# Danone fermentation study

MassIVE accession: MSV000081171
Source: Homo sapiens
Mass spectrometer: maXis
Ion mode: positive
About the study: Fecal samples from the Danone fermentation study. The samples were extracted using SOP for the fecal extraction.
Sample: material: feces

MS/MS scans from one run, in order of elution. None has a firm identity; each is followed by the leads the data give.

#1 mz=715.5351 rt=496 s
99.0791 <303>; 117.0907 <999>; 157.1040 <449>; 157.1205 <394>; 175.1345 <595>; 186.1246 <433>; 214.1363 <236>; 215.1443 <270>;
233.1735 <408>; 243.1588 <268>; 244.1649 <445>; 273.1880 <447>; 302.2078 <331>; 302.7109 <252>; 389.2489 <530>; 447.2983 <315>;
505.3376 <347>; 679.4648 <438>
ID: Best ion formula, uncertain: C40H75O10+. This ion alone may not settle the call.

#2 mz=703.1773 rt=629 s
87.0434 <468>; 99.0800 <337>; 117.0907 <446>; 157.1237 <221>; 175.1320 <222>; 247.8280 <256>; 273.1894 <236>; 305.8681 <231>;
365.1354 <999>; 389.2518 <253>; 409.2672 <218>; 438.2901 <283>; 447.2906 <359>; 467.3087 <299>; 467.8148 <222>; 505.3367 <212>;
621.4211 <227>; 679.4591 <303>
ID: Small ions: 117.0907 C6H13O2+, 99.0800 C6H11O+.

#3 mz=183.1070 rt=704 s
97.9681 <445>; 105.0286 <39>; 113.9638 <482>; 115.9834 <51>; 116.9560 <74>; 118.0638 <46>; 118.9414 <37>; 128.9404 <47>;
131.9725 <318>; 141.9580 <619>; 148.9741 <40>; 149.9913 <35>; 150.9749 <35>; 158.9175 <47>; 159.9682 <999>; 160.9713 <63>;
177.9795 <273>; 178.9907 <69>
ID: Reads as inorganic or metal-containing ion.

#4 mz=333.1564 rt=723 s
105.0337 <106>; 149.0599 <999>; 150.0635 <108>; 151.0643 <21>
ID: Formula candidates: C14H26N2O5P+ (71% of fragment height).

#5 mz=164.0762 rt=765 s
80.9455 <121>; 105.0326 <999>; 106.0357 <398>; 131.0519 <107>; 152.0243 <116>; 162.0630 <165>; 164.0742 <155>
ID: Best ion formula, uncertain: C8H12NaO2+. The selected precursor is its M+1 isotope peak.

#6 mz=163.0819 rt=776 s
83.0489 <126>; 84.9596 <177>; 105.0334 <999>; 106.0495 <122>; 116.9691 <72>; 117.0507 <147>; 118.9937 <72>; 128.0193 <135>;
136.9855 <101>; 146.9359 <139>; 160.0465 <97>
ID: Small ions: 106.0495 C3H8NO3+, 83.0489 C5H7O+.
